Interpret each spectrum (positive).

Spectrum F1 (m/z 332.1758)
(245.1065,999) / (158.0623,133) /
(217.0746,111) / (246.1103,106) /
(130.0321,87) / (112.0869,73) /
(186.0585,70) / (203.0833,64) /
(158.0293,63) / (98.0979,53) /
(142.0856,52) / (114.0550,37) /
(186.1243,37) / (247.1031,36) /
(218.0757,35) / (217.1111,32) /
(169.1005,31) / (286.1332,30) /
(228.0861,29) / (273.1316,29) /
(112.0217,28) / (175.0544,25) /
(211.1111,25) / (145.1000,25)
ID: Ranked ion formulas (unconfirmed): C13H26N5O3S+, score 0.20. Small ions: 112.0869 C5H10N3+. Observed at 201 s.

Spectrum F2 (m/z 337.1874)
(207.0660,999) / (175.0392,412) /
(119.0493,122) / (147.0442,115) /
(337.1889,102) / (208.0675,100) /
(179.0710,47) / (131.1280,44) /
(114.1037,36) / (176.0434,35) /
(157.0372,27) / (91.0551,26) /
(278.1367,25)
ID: Tentatively Sinapoylagmatine, COc1cc(C=CC(=O)NCCCCN=C(N)N)cc(OC)c1O (C16H24N4O4, [M+H]+). Class: Cinnamic acids and derivatives. Observed at 204 s.
Peaks:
  119.0493 C8H7O+
  147.0442 C9H7O2+
  175.0392 C10H7O3+
  179.0710 C10H11O3+
  207.0660 C11H11O4+
  337.1889 precursor
Chance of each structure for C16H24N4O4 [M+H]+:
  Sinapoylagmatine, COc1cc(C=CC(=O)NCCCCN=C(N)N)cc(OC)c1O 66%
  other 34%

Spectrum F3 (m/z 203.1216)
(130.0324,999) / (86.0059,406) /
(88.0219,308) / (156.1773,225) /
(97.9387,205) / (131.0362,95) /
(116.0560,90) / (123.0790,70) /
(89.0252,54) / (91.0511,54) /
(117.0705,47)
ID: Best ion formula, uncertain: C9H19N2OS+. The call may need more than this one scan. Observed at 267 s.
Peaks:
  86.0059 C3H4NS+
  88.0219 C3H6NS+
  130.0324 C5H8NOS+ (C4H11N lost)
Chance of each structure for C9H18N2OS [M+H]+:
  N,N-diethylmorpholine-4-carbothioamide, CCN(CC)C(=S)N1CCOCC1 48%
  other 52%

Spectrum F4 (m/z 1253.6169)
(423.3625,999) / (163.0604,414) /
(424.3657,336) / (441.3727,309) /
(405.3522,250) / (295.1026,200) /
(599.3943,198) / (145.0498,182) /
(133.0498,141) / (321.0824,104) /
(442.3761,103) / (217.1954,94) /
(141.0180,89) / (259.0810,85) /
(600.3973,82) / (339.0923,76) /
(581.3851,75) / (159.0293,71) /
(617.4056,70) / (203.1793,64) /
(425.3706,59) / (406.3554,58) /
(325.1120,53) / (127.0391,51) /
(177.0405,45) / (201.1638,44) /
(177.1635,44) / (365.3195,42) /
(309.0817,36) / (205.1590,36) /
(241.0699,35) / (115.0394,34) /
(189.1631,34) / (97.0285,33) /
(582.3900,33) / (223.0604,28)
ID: [M+H]+ of C59H96O28; a weak lead is CC1(C)CC(OC2OCC(O)C(O)C2OC2OC(CO)C(O)C(O)C2O)C2(C)CCC3(C)C(=CCC4C5(C)CCC(OC6OC(C(=O)O)C(O)C(O)C6OC6OC(CO)C(O)C(O)C6OC6OC(CO)C(O)C(O)C6O)C(C)(CO)C5CCC43C)C2C1 or something close to it. Observed at 275 s.
Peaks:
  127.0391 C6H7O3+
  133.0498 C5H9O4+
  141.0180 C6H5O4+
  145.0498 C6H9O4+
  159.0293 C6H7O5+
  163.0604 C6H11O5+
  177.0405 C6H9O6+
  177.1635 C13H21+
  201.1638 C15H21+
  203.1793 C15H23+
  217.1954 C16H25+
  259.0810 C11H15O7+
  295.1026 C11H19O9+
  321.0824 C12H17O10+
  339.0923 C12H19O11+
  405.3522 C30H45+
  423.3625 C30H47O+
  441.3727 C30H49O2+

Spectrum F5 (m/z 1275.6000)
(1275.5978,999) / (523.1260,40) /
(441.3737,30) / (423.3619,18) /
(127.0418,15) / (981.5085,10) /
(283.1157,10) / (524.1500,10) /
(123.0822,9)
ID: Likely formula C59H96O28 ([M+Na]+, ion C59H96NaO28+). Observed at 276 s.

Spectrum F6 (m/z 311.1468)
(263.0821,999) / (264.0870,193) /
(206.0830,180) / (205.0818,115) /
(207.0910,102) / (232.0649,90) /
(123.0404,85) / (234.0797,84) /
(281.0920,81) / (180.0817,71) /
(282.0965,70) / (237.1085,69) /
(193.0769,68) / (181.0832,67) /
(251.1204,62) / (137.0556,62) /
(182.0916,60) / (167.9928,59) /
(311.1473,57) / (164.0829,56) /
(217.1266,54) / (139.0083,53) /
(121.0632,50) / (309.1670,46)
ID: Best ion formula, uncertain: C14H24NaO6+. The call may need more than this one scan. Some main peaks are unassigned, so the spectrum may be mixed. Observed at 276 s.

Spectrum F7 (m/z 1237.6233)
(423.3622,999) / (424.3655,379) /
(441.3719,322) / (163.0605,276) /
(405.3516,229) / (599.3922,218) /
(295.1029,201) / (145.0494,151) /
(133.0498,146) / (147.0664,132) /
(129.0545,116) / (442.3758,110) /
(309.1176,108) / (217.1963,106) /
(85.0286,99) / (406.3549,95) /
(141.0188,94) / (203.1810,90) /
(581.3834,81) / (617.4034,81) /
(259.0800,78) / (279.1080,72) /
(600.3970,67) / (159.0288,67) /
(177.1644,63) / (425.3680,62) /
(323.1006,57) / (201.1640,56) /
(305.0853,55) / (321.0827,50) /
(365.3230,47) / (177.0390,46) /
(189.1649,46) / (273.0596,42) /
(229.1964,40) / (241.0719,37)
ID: [M+H]+ of C59H96O27; a weak lead is CC1OC(OC2C(OC3C(OC4CCC5(C)C(CCC6(C)C5CC=C5C7CC(C)(C)CC(OC8OCC(O)C(O)C8OC8OC(CO)C(O)C(O)C8O)C7(C)CCC56C)C4(C)CO)OC(C(=O)O)C(O)C3O)OC(CO)C(O)C2O)C(O)C(O)C1O or something close to it. Observed at 278 s.
Peaks:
  85.0286 C4H5O2+
  129.0545 C6H9O3+
  133.0498 C5H9O4+
  141.0188 C6H5O4+
  145.0494 C6H9O4+
  147.0664 C6H11O4+
  159.0288 C6H7O5+
  163.0605 C6H11O5+
  177.0390 C6H9O6+
  177.1644 C13H21+
  189.1649 C14H21+
  201.1640 C15H21+
  203.1810 C15H23+
  217.1963 C16H25+
  279.1080 C11H19O8+
  295.1029 C11H19O9+
  321.0827 C12H17O10+
  405.3516 C30H45+
  423.3622 C30H47O+
Chance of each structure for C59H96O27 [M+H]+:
  CC1OC(OC2C(OC3C(C(=O)O)OC(OC4CCC5(C)C(CCC6(C)C5CCC57OCC8(CCC(C)(C)CC85)C(O)CC67C)C4(C)C)C(OC4OC(CO)C(OC5OC(CO)C(O)C5O)C(O)C4O)C3O)OC(CO)C(O)C2O)C(O)C(O)C1O 7%
  CC1OC(OC2C(OC3C(O)C(C(=O)O)OC(OC4CCC5(C)C(CCC6(C)C5CCC57OCC8(CCC(C)(C)CC85)C(O)CC67C)C4(C)C)C3OC3OC(CO)C(OC4OCC(O)C(O)C4O)C(O)C3O)OC(CO)C(O)C2O)C(O)C(O)C1O 6%
  CC1OC(OC2C(OC3C(OC4CCC5(C)C(CCC6(C)C5CC=C5C7CC(C)(C)CC(OC8OCC(O)C(O)C8OC8OC(CO)C(O)C(O)C8O)C7(C)CCC56C)C4(C)CO)OC(C(=O)O)C(O)C3O)OC(CO)C(O)C2O)C(O)C(O)C1O 4%
  other 83%

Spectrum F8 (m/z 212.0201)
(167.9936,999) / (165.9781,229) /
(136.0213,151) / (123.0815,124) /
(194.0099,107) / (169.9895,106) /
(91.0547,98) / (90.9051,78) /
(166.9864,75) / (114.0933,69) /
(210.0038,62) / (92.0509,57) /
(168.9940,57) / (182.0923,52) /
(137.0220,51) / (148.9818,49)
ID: Tentatively 2-(1,3-benzothiazol-2-ylsulfanyl)ethanol, OCCSc1nc2ccccc2s1 (C9H9NOS2, [M+H]+). Class: Benzothiazoles. Observed at 290 s.
Peaks:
  91.0547 C7H7+
  136.0213 C7H6NS+ (C2H4OS lost)
  165.9781 C7H4NS2+ (C2H6O lost)
  167.9936 C7H6NS2+ (C2H4O lost)
  194.0099 C9H8NS2+ (H2O lost)
Chance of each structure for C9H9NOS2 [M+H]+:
  2-(1,3-benzothiazol-2-ylsulfanyl)ethanol, OCCSc1nc2ccccc2s1 69%
  1-(1,3-benzothiazol-2-ylsulfanyl)ethanol, CC(O)Sc1nc2ccccc2s1 3%
  2-(2,1-benzothiazol-3-ylsulfanyl)ethanol, OCCSc1snc2ccccc12 3%
  other 25%

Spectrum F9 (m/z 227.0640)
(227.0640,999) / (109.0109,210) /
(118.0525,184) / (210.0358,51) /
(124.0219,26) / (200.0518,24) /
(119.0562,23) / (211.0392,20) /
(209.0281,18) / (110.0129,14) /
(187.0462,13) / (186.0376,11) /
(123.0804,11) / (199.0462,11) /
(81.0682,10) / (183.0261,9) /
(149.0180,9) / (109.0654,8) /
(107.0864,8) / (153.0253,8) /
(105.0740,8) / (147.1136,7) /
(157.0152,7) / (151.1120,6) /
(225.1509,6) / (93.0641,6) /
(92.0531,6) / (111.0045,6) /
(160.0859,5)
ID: Likely formula C13H10N2S ([M+H]+, ion C13H11N2S+). Observed at 337 s.
Peaks:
  109.0109 C6H5S+
  118.0525 C7H6N2+•
  124.0219 C6H6NS+
  149.0180 C7H5N2S+ (C6H6 lost)
  183.0261 C12H7S+ (CH4N2 lost)
  186.0376 C11H8NS+ (C2H3N lost)
  227.0640 precursor
Chance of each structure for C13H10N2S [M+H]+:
  4-(1,3-benzothiazol-2-yl)aniline, Nc1ccc(-c2nc3ccccc3s2)cc1 31%
  other 69%

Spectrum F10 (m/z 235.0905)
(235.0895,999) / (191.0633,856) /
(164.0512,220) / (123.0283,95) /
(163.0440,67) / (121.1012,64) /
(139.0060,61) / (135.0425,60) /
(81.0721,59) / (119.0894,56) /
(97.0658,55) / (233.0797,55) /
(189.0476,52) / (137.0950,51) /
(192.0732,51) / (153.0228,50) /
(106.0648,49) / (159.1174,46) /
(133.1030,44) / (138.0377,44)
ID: Likely formula C12H14N2OS ([M+H]+, ion C12H15N2OS+). Observed at 354 s.
Peaks:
  97.0658 C6H9O+
  106.0648 C7H8N+
  121.1012 C9H13+
  138.0377 C7H8NS+ (C5H7NO lost)
  159.1174 C12H15+ (N2OS lost)
  191.0633 C10H11N2S+ (C2H4O lost)
  235.0895 precursor

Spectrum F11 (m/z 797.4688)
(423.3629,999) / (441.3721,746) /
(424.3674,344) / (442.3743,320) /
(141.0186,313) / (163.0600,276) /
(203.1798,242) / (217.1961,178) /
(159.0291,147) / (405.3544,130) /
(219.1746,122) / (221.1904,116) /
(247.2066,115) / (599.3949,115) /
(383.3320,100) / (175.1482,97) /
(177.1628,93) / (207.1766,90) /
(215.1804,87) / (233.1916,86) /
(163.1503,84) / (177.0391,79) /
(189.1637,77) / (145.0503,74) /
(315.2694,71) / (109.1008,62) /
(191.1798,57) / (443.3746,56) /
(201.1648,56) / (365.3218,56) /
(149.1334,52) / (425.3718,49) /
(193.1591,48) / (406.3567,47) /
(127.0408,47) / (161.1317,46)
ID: [M+H]+ of C42H68O14; a weak lead is Soyasaponin III, CC1(C)CC(O)C2(C)CCC3(C)C(=CCC4C5(C)CCC(OC6OC(C(=O)O)C(O)C(O)C6OC6OC(CO)C(O)C(O)C6O)C(C)(CO)C5CCC43C)C2C1 or something close to it. Class: Prenol lipids. Observed at 356 s.
Peaks:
  109.1008 C8H13+
  141.0186 C6H5O4+
  145.0503 C6H9O4+
  149.1334 C11H17+
  159.0291 C6H7O5+
  163.0600 C6H11O5+
  175.1482 C13H19+
  177.0391 C6H9O6+
  189.1637 C14H21+
  191.1798 C14H23+
  193.1591 C13H21O+
  201.1648 C15H21+
  203.1798 C15H23+
  215.1804 C16H23+
  217.1961 C16H25+
  219.1746 C15H23O+
  221.1904 C15H25O+
  233.1916 C16H25O+
  247.2066 C17H27O+
  315.2694 C22H35O+
  365.3218 C27H41+
  383.3320 C27H43O+
  423.3629 C30H47O+
  599.3949 C36H55O7+
Chance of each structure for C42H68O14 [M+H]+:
  Soyasaponin III, CC1(C)CC(O)C2(C)CCC3(C)C(=CCC4C5(C)CCC(OC6OC(C(=O)O)C(O)C(O)C6OC6OC(CO)C(O)C(O)C6O)C(C)(CO)C5CCC43C)C2C1 69%
  CC1(C)CC2C3=CCC4C5(C)CCC(OC6OC(C(=O)O)C(O)C(O)C6OC6OC(CO)C(O)C(O)C6O)C(C)(CO)C5CCC4(C)C3(C)CCC2(C)CC1O 7%
  other 24%

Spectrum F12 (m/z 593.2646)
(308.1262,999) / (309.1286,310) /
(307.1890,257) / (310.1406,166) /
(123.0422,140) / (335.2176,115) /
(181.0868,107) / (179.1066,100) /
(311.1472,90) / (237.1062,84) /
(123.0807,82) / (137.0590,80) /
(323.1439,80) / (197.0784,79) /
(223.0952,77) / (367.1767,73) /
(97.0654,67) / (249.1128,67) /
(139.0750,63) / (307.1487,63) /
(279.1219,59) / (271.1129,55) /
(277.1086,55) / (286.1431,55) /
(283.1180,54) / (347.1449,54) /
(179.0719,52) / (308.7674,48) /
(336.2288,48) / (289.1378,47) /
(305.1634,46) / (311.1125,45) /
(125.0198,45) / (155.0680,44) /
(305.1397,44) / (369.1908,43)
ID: [2M+Na]+ of C17H19NO3, probably Piperine, O=C(C=CC=Cc1ccc2c(c1)OCO2)N1CCCCC1. Class: Benzodioxoles. Another ion of the same compound would help confirm this. Observed at 364 s.
Peaks:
  97.0654 C6H9O+
  139.0750 C8H11O2+
  155.0680 C6H12NaO3+
  179.1066 C11H15O2+
  181.0868 C10H13O3+
  197.0784 C8H14NaO4+
  223.0952 C10H16NaO4+
  249.1128 C14H17O4+
  271.1129 C20H15O+
  277.1086 C15H17O5+
  279.1219 C13H20NaO5+
  283.1180 C14H19O6+
  286.1431 C15H21NNaO3+
  289.1378 C10H22N2NaO6+
  305.1397 C17H21O5+
  305.1634 C18H22N2NaO+
  307.1487 C24H19+
  307.1890 C16H28NaO4+
  308.1262 C17H19NNaO3+
  311.1472 C14H24NaO6+
  323.1439 C24H19O+
  347.1449 C26H19O+

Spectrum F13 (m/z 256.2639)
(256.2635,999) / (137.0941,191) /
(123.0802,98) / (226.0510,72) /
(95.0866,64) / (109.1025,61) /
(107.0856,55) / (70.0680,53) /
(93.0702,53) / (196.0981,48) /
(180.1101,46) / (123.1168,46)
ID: Best ion formula, uncertain: C16H34NO+. The call may need more than this one scan. Observed at 366 s.

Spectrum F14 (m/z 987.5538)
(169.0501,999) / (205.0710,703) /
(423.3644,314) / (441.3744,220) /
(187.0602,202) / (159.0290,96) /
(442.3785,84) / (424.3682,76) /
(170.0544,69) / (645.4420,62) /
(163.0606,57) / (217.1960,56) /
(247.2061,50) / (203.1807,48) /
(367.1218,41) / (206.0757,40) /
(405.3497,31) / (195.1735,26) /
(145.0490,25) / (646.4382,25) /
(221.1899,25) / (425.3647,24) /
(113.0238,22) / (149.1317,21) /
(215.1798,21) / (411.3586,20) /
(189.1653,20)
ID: Best ion formula, uncertain: C50H83O19+. Observed at 383 s.
Peaks:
  159.0290 C6H7O5+
  163.0606 C6H11O5+
  169.0501 C8H9O4+
  187.0602 C8H11O5+
  203.1807 C15H23+
  205.0710 C8H13O6+
  217.1960 C16H25+
  247.2061 C17H27O+
  423.3644 C30H47O+
  441.3744 C30H49O2+
  645.4420 C31H65O13+

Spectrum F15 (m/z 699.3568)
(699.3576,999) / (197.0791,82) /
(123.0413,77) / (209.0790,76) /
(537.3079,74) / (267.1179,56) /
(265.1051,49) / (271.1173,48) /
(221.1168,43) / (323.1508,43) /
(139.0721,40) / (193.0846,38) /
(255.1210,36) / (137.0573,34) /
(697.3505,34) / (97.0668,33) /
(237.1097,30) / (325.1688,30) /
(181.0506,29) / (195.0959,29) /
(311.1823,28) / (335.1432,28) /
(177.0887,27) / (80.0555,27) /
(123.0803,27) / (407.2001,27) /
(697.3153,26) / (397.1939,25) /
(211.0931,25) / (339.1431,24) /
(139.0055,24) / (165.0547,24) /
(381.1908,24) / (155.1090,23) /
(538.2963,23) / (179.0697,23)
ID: Unassigned. Observed at 387 s.

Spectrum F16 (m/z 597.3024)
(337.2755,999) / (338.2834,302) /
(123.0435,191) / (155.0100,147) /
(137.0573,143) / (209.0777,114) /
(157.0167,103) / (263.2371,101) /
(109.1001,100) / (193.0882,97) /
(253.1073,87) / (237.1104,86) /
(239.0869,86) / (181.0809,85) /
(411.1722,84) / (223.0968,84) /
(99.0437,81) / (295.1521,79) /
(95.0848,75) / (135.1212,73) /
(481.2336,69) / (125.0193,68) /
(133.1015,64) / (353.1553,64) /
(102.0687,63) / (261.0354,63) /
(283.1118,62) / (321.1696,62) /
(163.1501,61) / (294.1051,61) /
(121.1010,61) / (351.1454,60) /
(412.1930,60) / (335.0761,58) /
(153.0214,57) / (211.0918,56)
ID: Tentatively the lipid LPI 18:2 (C27H49O12P, [M+H]+). This scan alone may not settle the call. Observed at 396 s.
Peaks:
  99.0437 C5H7O2+
  121.1010 C9H13+
  133.1015 C10H13+
  155.0100 C3H8O5P+
  223.0968 C12H15O4+
  239.0869 C19H11+
  253.1073 C13H17O5+
  263.2371 C18H31O+
  283.1118 C21H15O+
  321.1696 C18H25O5+
  337.2755 C21H37O3+

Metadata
Source given for the study: food metagenome
Acquired on: maXis
Preparation in this study: Ethanol extraction; C18 reversed-phase UHPLC; Bruker maXis Impact QTOF, positive polarity, LC-MS and LC-MS/MS.
This injection: setting: Amazon food; material: food; extract: ethanol; food: Spagetties, black beans, cooked mortadella; method: C18 RP-UHPLC, maXis Impact, positive mode
Project: UrbanizationGradient Foods
